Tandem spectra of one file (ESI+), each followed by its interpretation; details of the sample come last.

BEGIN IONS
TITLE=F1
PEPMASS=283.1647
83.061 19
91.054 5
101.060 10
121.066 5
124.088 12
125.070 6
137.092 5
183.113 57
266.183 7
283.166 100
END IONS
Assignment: Fragments with one fitting formula: 121.066 C8H9O+, 91.054 C7H7+, 83.061 C4H7N2+. Formula candidates: C14H23N2O4+, score 0.25. Observed at 1.0 min.

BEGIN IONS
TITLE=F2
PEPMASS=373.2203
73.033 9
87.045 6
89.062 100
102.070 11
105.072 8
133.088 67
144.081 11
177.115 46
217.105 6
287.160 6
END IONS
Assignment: Fragments with one fitting formula: 144.081 C10H10N+, 87.045 C4H7O2+. Observed at 4.1 min.

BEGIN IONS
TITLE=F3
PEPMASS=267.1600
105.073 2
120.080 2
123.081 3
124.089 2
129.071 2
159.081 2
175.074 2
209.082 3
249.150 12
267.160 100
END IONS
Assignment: Mass differences fit H2O to 249.150. Formula candidates: C15H23O4+, score 0.90. If C15H23O4+: assigned ions: 249.150 C15H21O3+, 209.082 C11H13O4+, 129.071 C10H9+, 123.081 C8H11O+. Observed at 3.8 min.

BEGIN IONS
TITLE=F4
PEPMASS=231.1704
72.081 8 C4H10N+
86.097 7 C5H12N+
116.070 6 C5H10NO2+
131.087 6 C10H11+
137.097 5 C9H13O+
138.129 6 C9H16N+
148.114 7
166.123 54 C10H16NO+
184.133 100 C10H18NO2+
185.138 8
END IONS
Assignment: Ion C11H23N2O3+, likely [M+H]+ of C11H22N2O3; structure open. Likely class: Carboxylic acids and derivatives. This scan alone may not settle the call. Observed at 0.9 min.

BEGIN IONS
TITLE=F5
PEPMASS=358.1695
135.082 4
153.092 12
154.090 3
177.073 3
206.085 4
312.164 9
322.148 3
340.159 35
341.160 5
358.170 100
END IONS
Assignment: Mass differences fit H2O to 340.159, CH2O2 to 312.164. Formula candidates: C17H28NO5S+, score 0.65. If C17H28NO5S+: assigned ions: 340.159 C17H26NO4S+, 322.148 C17H24NO3S+, 312.164 C16H26NO3S+, 206.085 C8H16NO3S+, 177.073 C11H13S+, 153.092 C9H13O2+, 135.082 C9H11O+. Observed at 3.3 min.

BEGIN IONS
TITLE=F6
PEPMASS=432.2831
87.046 6
89.060 94 C4H9O2+
103.039 11 C4H7O3+
133.087 100 C6H13O3+
134.089 7
173.079 6
177.113 28 C8H17O4+
207.067 15 C11H11O4+
209.048 6
415.256 13 C18H39O10+
END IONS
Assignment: [M+NH4]+ of C18H38O10, probably Nonaethylene glycol, OCCOCCOCCOCCOCCOCCOCCOCCOCCO. Likely class: Organooxygen compounds. Observed at 3.5 min.
Candidates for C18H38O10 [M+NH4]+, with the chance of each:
  Nonaethylene glycol, OCCOCCOCCOCCOCCOCCOCCOCCOCCO: 0.83
  none of these: 0.17

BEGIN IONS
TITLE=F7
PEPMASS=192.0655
91.054 9 C7H7+ benzyl/tropylium
107.050 13 C7H7O+
128.049 81 C9H6N+
129.050 8
132.045 13 C8H6NO+
134.060 14 C8H8NO+
135.044 18 C8H7O2+
146.060 100 C9H8NO+
147.064 16
150.092 16
END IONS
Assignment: [M+H]+ of C10H9NO3, probably (2-oxo-2,3-dihydro-1H-indol-3-yl)acetic acid, O=C(O)CC1C(O)=Nc2ccccc21. Likely class: Indoles and derivatives. Observed at 2.7 min.
Candidates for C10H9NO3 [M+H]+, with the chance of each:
  (2-oxo-2,3-dihydro-1H-indol-3-yl)acetic acid, O=C(O)CC1C(O)=Nc2ccccc21: 0.85
  none of these: 0.15

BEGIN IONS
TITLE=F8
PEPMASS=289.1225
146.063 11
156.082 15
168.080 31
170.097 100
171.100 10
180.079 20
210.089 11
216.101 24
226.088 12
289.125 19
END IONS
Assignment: Fragments with one fitting formula: 170.097 C12H12N+, 156.082 C11H10N+. Observed at 2.7 min.

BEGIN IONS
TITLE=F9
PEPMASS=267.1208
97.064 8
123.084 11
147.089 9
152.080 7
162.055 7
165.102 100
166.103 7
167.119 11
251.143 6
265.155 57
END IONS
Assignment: Tentative composition C12H20NaO5+. This spectrum alone may not be enough to confirm it. Much of the strong signal is not assigned to this ion. Observed at 0.8 min.

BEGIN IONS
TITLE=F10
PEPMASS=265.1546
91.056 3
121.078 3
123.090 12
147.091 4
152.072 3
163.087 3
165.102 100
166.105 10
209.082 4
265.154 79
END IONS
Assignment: Formula candidates: C14H21N2O3+, score 0.40. Observed at 0.9 min.

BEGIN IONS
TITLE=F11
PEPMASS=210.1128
101.058 6
110.060 100 C6H8NO+
112.038 11
120.080 5 C8H10N+
149.108 5
152.036 5
152.073 4
162.057 5
163.120 4
210.114 9 C11H16NO3+ (precursor)
END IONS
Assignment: Ion C11H16NO3+, likely [M+H]+ of C11H15NO3; structure open. Observed at 0.5 min.

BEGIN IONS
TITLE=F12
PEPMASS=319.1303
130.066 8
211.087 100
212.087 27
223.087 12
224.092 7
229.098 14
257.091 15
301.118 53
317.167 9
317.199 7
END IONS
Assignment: Mass differences fit H2O to 301.118. Fragments with one fitting formula: 130.066 C9H8N+. Formula candidates: C16H19N2O5+, score 0.44. Observed at 0.9 min.

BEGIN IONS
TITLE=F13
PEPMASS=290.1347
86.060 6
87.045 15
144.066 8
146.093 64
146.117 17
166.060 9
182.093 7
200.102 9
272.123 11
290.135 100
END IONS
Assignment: Mass differences fit H2O to 272.123. Formula candidates: C11H20N3O6+, score 0.87. The first would be C11H19N3O6 as [M+H]+. If C11H20N3O6+: assigned ions: 272.123 C11H18N3O5+, 200.102 C8H14N3O3+, 182.093 C8H12N3O2+, 146.117 C7H16NO2+, 146.093 C5H12N3O2+, 144.066 C6H10NO3+, 87.045 C4H7O2+, 86.060 C4H8NO+. Observed at 0.3 min.

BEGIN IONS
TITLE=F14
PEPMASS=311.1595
101.061 10 C5H9O2+
112.040 6 C5H6NO2+
149.069 9
178.095 8
193.097 24 C10H13N2O2+
209.130 7 C11H17N2O2+
211.108 48 C10H15N2O3+
293.148 7 C15H21N2O4+
309.180 8
311.160 100 C15H23N2O5+ (precursor)
END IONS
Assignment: Tentative composition C15H23N2O5+. Observed at 3.0 min.

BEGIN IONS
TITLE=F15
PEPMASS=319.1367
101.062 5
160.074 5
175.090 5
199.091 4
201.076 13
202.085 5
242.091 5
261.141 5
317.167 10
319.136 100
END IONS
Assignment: Unknown. Observed at 0.4 min.

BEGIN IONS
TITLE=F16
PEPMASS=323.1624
96.082 3
122.061 3
124.077 21 C7H10NO+
125.080 2
136.077 45 C8H10NO+
137.080 4
138.092 1
164.072 100 C9H10NO2+
165.075 7
182.083 11 C9H12NO3+
END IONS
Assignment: Tentative composition C16H23N2O5+. Observed at 3.6 min.

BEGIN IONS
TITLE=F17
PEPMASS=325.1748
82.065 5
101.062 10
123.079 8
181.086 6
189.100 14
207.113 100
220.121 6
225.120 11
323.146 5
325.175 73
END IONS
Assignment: Formula candidates: C16H25N2O5+, score 0.09. Observed at 2.2 min.

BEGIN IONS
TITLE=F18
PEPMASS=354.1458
130.065 77 C9H8N+
134.061 34 C8H8NO+
150.055 100 C8H8NO2+
152.071 75 C8H10NO2+
163.087 51 C9H11N2O+
225.088 33 C10H13N2O4+
249.103 27 C16H13N2O+
275.119 34 C18H15N2O+
281.128 29 C17H17N2O2+
293.128 21 C18H17N2O2+
END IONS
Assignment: Ion C19H20N3O4+, likely [M+H]+ of C19H19N3O4; structure open. Observed at 3.3 min.
Candidates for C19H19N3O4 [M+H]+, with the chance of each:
  Cc1ncc(CO)c(C2NC(C(=O)O)Cc3c2[nH]c2ccccc32)c1O: 0.46
  Cc1ncc(CO)c(C=NC(Cc2c[nH]c3ccccc23)C(=O)O)c1O: 0.09
  O=C(O)C1=CC(=CC=NC(Cc2c[nH]c3ccccc23)C(=O)O)CCN1: 0.03
  none of these: 0.42

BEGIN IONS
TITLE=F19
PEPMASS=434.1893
127.087 16 C6H11N2O+
169.097 45 C8H13N2O2+
201.068 33
235.056 10
240.169 9 C12H22N3O2+
257.195 13
323.156 15
392.181 21 C15H30N5O3S2+
416.179 12 C17H30N5O3S2+
434.188 100 C17H32N5O4S2+ (precursor)
END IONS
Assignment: Ion C17H32N5O4S2+, likely [M+H]+ of C17H31N5O4S2; structure open. Likely class: Carboxylic acids and derivatives. Observed at 0.4 min.

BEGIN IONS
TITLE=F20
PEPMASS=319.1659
119.061 17 C7H7N2+
195.093 18
203.094 12
211.086 12
219.113 79 C12H15N2O2+
220.115 12
221.104 9
299.103 10
317.157 9
319.164 100
END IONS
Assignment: Tentative composition C17H23N2O4+. Observed at 3.0 min.

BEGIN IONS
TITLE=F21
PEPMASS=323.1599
96.081 8 C6H10N+
122.061 29 C7H8NO+
124.077 100 C7H10NO+
136.075 24 C8H10NO+
150.055 10 C8H8NO2+
164.071 8 C9H10NO2+
182.081 9 C9H12NO3+
221.128 9 C12H17N2O2+
225.126 10
246.113 9 C14H16NO3+
END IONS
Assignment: The ion is C16H23N2O5+. This scan alone may not settle the call. Observed at 3.4 min.

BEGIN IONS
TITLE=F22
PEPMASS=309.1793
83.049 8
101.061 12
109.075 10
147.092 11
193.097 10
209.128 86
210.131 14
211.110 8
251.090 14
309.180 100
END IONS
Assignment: Formula candidates: C16H25N2O4+, score 0.11. Observed at 3.1 min.

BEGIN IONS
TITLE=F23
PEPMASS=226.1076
101.059 10 C5H9O2+
108.045 100 C6H6NO+
124.076 7 C7H10NO+
126.055 17 C6H8NO2+
128.070 8 C6H10NO2+
144.043 15
162.054 21 C9H8NO2+
164.033 7
208.097 8 C11H14NO3+
226.107 13 C11H16NO4+ (precursor)
END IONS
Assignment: Tentative composition C11H16NO4+. Observed at 0.4 min.

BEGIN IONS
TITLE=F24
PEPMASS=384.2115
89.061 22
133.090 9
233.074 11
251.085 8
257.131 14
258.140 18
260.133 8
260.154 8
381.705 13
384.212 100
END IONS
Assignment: Not annotated. Observed at 4.1 min.

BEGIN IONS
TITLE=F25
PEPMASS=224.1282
107.048 3
120.081 3
121.029 100 C7H5O2+
122.032 6
123.044 7 C7H7O2+
123.091 10
126.055 6 C6H8NO2+
160.041 5
165.054 68 C9H9O3+
166.057 7
END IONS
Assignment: Ion C12H18NO3+, likely [M]+ of C12H18NO3; structure open. Observed at 0.6 min.
Candidates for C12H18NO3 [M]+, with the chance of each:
  4-Hydroxybenzoylcholine, C[N+](C)(C)CCOC(=O)c1ccc(O)cc1: 0.29
  none of these: 0.71

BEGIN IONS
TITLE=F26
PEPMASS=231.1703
72.082 13 C4H10N+
86.097 20 C5H12N+
115.076 7 C6H11O2+
116.071 6 C5H10NO2+
123.079 10
148.116 6
166.122 46 C10H16NO+
167.120 7
184.133 100 C10H18NO2+
185.133 12
END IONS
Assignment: Ion C11H23N2O3+, likely [M+H]+ of C11H22N2O3; structure open. Likely class: Carboxylic acids and derivatives. This scan alone may not settle the call. Observed at 0.9 min.

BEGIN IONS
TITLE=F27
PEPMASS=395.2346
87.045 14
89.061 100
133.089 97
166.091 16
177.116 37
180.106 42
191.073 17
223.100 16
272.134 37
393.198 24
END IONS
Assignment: Fragments with one fitting formula: 89.061 C4H9O2+, 87.045 C4H7O2+. Commonly read as 89.061 (polyethylene glycol unit), though other structures fit. Observed at 4.2 min.

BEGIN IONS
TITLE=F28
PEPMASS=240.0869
112.040 41 C5H6NO2+
122.024 26 C6H4NO2+
124.076 25 C7H10NO+
140.034 39 C6H6NO3+
141.102 35
179.056 100
179.118 31
205.134 35
223.143 28
224.092 28
END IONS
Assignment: Ion C11H14NO5+, likely [M+H]+ of C11H13NO5; structure open. Likely class: Pyridines and derivatives. This scan alone may not settle the call. Observed at 0.4 min.

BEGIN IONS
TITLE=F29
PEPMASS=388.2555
87.046 8
89.061 100 C4H9O2+
133.086 86 C6H13O3+
163.081 10
170.061 10
177.114 18
187.086 8
203.114 9
237.077 8
371.227 11 C16H35O9+
END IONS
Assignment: [M+NH4]+ of C16H34O9, probably Octaethylene glycol, OCCOCCOCCOCCOCCOCCOCCOCCO. Likely class: Organooxygen compounds. Observed at 3.3 min.
Candidates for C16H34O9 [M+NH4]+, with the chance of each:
  Octaethylene glycol, OCCOCCOCCOCCOCCOCCOCCOCCO: 0.74
  CCOCCOCCOCCOOCCOCCOCCOCCO: 0.03
  none of these: 0.23

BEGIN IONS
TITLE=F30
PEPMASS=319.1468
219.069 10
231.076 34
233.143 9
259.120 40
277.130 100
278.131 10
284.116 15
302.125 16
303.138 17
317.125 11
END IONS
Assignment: Reads as metal adduct ion. Observed at 2.3 min.

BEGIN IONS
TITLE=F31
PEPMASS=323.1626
96.082 3
106.066 1
122.061 2
124.077 21 C7H10NO+
125.080 2
136.077 44 C8H10NO+
137.081 4
164.072 100 C9H10NO2+
165.075 8
182.083 12 C9H12NO3+
END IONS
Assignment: Tentative composition C16H23N2O5+. Observed at 3.7 min.

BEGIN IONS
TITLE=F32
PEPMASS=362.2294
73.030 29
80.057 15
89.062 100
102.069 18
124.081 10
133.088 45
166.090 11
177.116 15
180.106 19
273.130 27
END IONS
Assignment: Not annotated. Observed at 4.1 min.

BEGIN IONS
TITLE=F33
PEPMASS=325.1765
101.060 3 C5H9O2+
125.071 4 C6H9N2O+
126.056 7 C6H8NO2+
163.087 4 C9H11N2O+
207.113 21 C11H15N2O2+
208.116 3
225.124 29 C11H17N2O3+
226.127 3
307.167 8 C16H23N2O4+
325.177 100 C16H25N2O5+ (precursor)
END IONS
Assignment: Ion C16H25N2O5+, likely [M+H]+ of C16H24N2O5; structure open. This scan alone may not settle the call. Observed at 3.2 min.

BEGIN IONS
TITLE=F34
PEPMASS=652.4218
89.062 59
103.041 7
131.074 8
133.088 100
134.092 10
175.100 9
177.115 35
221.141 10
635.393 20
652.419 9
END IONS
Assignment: Tentative composition C32H62NO12+. This spectrum alone may not be enough to confirm it. Observed at 4.0 min.

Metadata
Species: Homo sapiens
Acquired on: maXis
Study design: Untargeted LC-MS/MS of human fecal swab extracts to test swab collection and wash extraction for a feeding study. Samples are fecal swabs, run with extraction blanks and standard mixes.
Material: feces (swab extract)
Method: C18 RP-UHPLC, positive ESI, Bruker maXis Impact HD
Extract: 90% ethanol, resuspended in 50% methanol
Project: feeding study
Keywords: human, fecal, swab wash test
